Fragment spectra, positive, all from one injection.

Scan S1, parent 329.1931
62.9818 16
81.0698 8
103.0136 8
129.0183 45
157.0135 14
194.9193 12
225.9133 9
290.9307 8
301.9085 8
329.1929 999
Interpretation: By mass alone: 81.0698 C6H9+. Formula: undetermined. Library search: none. Retention time: 1236 s.

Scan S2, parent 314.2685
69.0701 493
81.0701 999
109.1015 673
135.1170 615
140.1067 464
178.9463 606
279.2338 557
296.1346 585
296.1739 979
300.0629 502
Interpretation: Composition C18H36NO3+; not identified further. Retention time: 1126 s.

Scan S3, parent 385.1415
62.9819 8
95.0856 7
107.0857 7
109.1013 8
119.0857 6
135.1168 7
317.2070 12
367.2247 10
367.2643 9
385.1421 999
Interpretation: Best ion formula, uncertain: C23H22NaO4+. Retention time: 1189 s.

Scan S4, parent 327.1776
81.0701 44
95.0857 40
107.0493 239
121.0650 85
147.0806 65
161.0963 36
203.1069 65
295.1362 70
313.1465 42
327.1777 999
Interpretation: By mass alone: 121.0650 C8H9O+, 107.0493 C7H7O+, 95.0857 C7H11+, 81.0701 C6H9+. Candidate ion formulas, none certain: C15H28NaO6+, score 0.09. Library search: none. Retention time: 1035 s.

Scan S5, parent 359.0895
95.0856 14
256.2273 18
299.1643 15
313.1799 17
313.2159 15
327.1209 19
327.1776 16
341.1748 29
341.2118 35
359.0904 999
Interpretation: By mass alone: 95.0856 C7H11+. Formula: undetermined. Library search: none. Retention time: 999 s.

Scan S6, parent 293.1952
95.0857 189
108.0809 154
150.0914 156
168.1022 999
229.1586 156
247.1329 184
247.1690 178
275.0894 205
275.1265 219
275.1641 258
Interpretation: By mass alone: 108.0809 C7H10N+, 95.0857 C7H11+. Formula: undetermined. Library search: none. Retention time: 922 s.

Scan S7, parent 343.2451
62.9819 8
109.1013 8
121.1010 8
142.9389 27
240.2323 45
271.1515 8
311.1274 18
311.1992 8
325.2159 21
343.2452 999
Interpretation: By mass alone: 121.1010 C9H13+, 109.1013 C8H13+. Formula: undetermined. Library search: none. Retention time: 1165 s.

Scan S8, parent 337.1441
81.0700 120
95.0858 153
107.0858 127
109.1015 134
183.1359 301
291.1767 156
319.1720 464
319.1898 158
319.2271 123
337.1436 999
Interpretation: By mass alone: 109.1015 C8H13+, 107.0858 C8H11+, 95.0858 C7H11+, 81.0700 C6H9+. Formula: undetermined. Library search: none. Retention time: 1094 s.

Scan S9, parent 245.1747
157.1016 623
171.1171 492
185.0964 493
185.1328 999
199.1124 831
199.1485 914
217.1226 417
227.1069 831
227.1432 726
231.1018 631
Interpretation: Best ion formula, uncertain: C13H25O4+. This spectrum alone may not be enough to confirm it. Retention time: 978 s.

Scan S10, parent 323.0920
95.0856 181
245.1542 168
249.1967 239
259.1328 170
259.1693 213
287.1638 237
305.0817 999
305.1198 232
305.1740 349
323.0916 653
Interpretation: Mass differences fit H2O to 305.0817. By mass alone: 95.0856 C7H11+. Formula: undetermined. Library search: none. Retention time: 944 s.

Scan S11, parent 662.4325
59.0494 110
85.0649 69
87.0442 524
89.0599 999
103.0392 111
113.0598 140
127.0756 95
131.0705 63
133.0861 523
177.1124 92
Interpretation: Likely formula C30H60O14 ([M+NH4]+, ion C30H64NO14+). (p = 0.86). Retention time: 958 s.
Candidates for C30H60O14 [M+NH4]+, with the chance of each: 0.18 C=CCOCCOCCOCCOCCOCCOCCOCCOCCOCCOCCOCCOCCOCCOC | 0.04 COCCOCCOCCOCCOCCOCCOCCOCCOCCOCCOCCOCCC(=O)OC(C)(C)C | 0.03 CCOC(=O)CCOCCOCCOCCOCCOCCOCCOCCOCCOCCOCCOCCOC(C)C | 0.75 not listed
Assigned peaks: 59.0494 C3H7O+ | 85.0649 C5H9O+ | 87.0442 C4H7O2+ | 89.0599 C4H9O2+ | 103.0392 C4H7O3+ | 113.0598 C6H9O2+ | 127.0756 C7H11O2+ | 131.0705 C6H11O3+ | 133.0861 C6H13O3+ | 177.1124 C8H17O4+

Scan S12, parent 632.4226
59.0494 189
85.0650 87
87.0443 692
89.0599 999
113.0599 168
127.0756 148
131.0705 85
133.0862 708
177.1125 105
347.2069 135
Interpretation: Likely formula C29H58O13 ([M+NH4]+, ion C29H62NO13+). (p = 0.90). Retention time: 988 s.
Candidates for C29H58O13 [M+NH4]+, with the chance of each: 0.23 C=CCOCCOCCOCCOCCOCCOCCOCCOCCOCCOCCOCCOCCOCC | 0.77 not listed
Assigned peaks: 59.0494 C3H7O+ | 85.0650 C5H9O+ | 87.0443 C4H7O2+ | 89.0599 C4H9O2+ | 113.0599 C6H9O2+ | 127.0756 C7H11O2+ | 131.0705 C6H11O3+ | 133.0862 C6H13O3+ | 177.1125 C8H17O4+ | 347.2069 C17H31O7+

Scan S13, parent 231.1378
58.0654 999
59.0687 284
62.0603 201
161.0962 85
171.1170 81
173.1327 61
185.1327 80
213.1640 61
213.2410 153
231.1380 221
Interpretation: Best ion formula, uncertain: C15H19O2+. Retention time: 1057 s.

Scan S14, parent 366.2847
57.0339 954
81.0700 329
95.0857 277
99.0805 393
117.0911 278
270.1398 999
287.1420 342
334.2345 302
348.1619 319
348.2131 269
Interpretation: Likely formula C18H36O6 ([M+NH4]+, ion C18H40NO6+). A better scan would help confirm this. (p = 0.90). Retention time: 1052 s.
Candidates for C18H36O6 [M+NH4]+, with the chance of each: 0.34 C=CCOCC(C)OCC(C)OCC(C)OCC(C)OCC(C)O | 0.15 C=CCOC(C)COC(C)COC(C)COC(C)COC(C)CO | 0.15 CC1COC(C)COC(C)COC(C)COC(C)COC(C)CO1 | 0.36 not listed
Assigned peaks: 57.0339 C3H5O+ | 81.0700 C6H9+ | 95.0857 C7H11+ | 99.0805 C6H11O+ | 117.0911 C6H13O2+

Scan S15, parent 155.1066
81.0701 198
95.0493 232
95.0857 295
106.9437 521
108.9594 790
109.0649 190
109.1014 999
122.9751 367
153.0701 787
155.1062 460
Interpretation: Likely formula C9H14O2 ([M+H]+, ion C9H15O2+). Retention time: 1037 s.

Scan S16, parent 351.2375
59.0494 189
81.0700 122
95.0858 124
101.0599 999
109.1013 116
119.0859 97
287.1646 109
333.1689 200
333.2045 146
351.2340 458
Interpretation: By mass alone: 119.0859 C9H11+, 109.1013 C8H13+, 101.0599 C5H9O2+, 95.0858 C7H11+, 81.0700 C6H9+, 59.0494 C3H7O+. Candidate ion formulas, none certain: C17H35O7+, score 0.22. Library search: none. Retention time: 980 s.

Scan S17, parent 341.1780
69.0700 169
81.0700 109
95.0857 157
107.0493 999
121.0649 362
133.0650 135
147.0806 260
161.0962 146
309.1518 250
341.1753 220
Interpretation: Best ion formula, uncertain: C18H29O4S+. (p = 0.76). Retention time: 1099 s.
Assigned peaks: 69.0700 C5H9+ | 81.0700 C6H9+ | 95.0857 C7H11+ | 107.0493 C7H7O+ | 121.0649 C8H9O+ | 133.0650 C9H9O+ | 147.0806 C10H11O+ | 161.0962 C11H13O+ | 309.1518 C17H25O3S+ | 341.1753 precursor

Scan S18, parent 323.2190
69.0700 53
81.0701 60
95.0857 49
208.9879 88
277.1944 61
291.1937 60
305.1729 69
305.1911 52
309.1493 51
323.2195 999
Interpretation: Best ion formula, uncertain: C17H32NaO4+. This spectrum alone may not be enough to confirm it. Retention time: 1205 s.

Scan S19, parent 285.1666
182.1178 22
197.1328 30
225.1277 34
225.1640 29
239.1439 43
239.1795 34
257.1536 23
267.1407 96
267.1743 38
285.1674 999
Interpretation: Reads as calcium adduct ion (CaC13H29N2S+). (p = 0.51). Retention time: 995 s.

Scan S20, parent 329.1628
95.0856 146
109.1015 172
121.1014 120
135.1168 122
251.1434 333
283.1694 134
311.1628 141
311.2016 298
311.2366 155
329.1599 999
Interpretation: By mass alone: 135.1168 C10H15+, 121.1014 C9H13+, 109.1015 C8H13+, 95.0856 C7H11+. Formula: undetermined. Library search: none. Retention time: 1132 s.

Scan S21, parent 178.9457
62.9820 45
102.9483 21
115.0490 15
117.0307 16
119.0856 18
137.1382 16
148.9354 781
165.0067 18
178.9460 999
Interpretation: Reads as inorganic or metal-containing ion. A better scan would help confirm this. (p = 0.78). Retention time: 1292 s.

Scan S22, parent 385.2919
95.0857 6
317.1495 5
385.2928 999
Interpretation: Likely 3,6,9,12-Tetraoxatetracosan-1-ol, CCCCCCCCCCCCOCCOCCOCCOCCO or a close isomer (C20H42O5, [M+Na]+). Another ion of the same compound would help confirm this. (p = 0.83). Retention time: 1228 s.
Assigned peaks: 95.0857 C7H11+ | 385.2928 precursor

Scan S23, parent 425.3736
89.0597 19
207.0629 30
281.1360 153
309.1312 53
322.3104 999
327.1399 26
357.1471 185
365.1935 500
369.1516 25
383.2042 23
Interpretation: Tentatively CCCCCCCCC=CCCCCCCCC(=O)NCCC[N+](C)(C)CC(=O)[O-] or a related isomer (C25H48N2O3, [M+H]+). Likely class: Carboxylic acids and derivatives. (p = 0.57). Retention time: 1252 s.
Candidates, with the chance of each: 0.57 CCCCCCCCC=CCCCCCCCC(=O)NCCC[N+](C)(C)CC(=O)[O-] as [M+H]+ | 0.06 CCCCCCCCC=CCCCCCCCC(=O)NCCC[N+](C)(C)CC(=O)O as [M]+ | 0.37 not listed
Assigned peaks: 322.3104 C21H40NO+

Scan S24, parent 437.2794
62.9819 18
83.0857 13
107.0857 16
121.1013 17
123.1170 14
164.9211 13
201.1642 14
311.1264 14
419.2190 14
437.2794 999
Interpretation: Best ion formula, uncertain: C27H37N2O3+. A better scan would help confirm this. (p = 0.71). Retention time: 1168 s.
Assigned peaks: 83.0857 C6H11+ | 107.0857 C8H11+ | 121.1013 C9H13+ | 123.1170 C9H15+ | 201.1642 C15H21+ | 437.2794 precursor

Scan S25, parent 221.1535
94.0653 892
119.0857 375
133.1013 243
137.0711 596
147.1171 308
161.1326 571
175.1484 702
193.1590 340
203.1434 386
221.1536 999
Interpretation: Composition C14H21O2+; not identified further. (p = 1.00). Retention time: 1043 s.
Assigned peaks: 119.0857 C9H11+ | 133.1013 C10H13+ | 147.1171 C11H15+ | 161.1326 C12H17+ | 175.1484 C13H19+ | 193.1590 C13H21O+ | 203.1434 C14H19O+ | 221.1536 precursor

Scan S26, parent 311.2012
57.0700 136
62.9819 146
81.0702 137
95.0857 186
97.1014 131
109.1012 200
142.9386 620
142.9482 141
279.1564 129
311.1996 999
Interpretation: By mass alone: 109.1012 C8H13+, 97.1014 C7H13+, 95.0857 C7H11+, 81.0702 C6H9+, 57.0700 C4H9+. Formula: undetermined. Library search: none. Retention time: 1226 s.

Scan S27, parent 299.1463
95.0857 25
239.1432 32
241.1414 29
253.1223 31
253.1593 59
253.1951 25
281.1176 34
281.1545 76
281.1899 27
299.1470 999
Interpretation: By mass alone: 95.0857 C7H11+. Formula: undetermined. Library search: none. Retention time: 979 s.

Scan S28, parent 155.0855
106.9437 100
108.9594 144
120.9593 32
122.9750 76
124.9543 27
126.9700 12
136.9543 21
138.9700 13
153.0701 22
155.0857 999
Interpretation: Best ion formula, uncertain: C12H11+. Possibly formed in the source. Retention time: 1126 s.

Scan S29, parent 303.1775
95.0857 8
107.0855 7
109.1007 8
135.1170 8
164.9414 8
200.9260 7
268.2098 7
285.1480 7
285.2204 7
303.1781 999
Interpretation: Best ion formula, uncertain: C19H27OS+. Retention time: 1242 s.

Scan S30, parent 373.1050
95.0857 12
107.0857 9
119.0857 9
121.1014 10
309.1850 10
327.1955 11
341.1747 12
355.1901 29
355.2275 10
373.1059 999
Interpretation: Best ion formula, uncertain: C21H18NaO5+. Another ion of the same compound would help confirm this. Retention time: 1053 s.

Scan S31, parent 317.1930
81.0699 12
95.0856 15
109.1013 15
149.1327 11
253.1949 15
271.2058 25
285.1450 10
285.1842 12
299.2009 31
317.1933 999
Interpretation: By mass alone: 149.1327 C11H17+, 109.1013 C8H13+, 95.0856 C7H11+, 81.0699 C6H9+. Formula: undetermined. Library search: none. Retention time: 1159 s.

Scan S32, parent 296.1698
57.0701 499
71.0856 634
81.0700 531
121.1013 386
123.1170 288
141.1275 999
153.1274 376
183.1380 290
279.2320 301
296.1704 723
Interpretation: Candidate ion formulas, none certain: C12H26NO7+, score 0.73. If C12H26NO7+: peaks explained: 183.1380 C11H19O2+, 153.1274 C10H17O+, 141.1275 C9H17O+, 123.1170 C9H15+, 121.1013 C9H13+, 81.0700 C6H9+, 71.0856 C5H11+, 57.0701 C4H9+. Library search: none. Retention time: 1166 s.

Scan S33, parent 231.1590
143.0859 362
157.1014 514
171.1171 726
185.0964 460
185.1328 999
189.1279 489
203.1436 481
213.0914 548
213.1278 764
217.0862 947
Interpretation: Best ion formula, uncertain: C12H23O4+. This spectrum alone may not be enough to confirm it. Retention time: 929 s.

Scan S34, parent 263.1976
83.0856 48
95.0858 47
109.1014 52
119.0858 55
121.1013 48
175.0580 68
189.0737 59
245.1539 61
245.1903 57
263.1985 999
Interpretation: Best ion formula, uncertain: C13H23N6+. This spectrum alone may not be enough to confirm it. Retention time: 1103 s.

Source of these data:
Mass spectrometer: Q Exactive HF
Material: river surface water
Setting: river, Luxembourg monitoring
Extract: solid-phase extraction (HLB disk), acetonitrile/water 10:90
Method: LC-HRMS Q Exactive HF, positive mode
Title: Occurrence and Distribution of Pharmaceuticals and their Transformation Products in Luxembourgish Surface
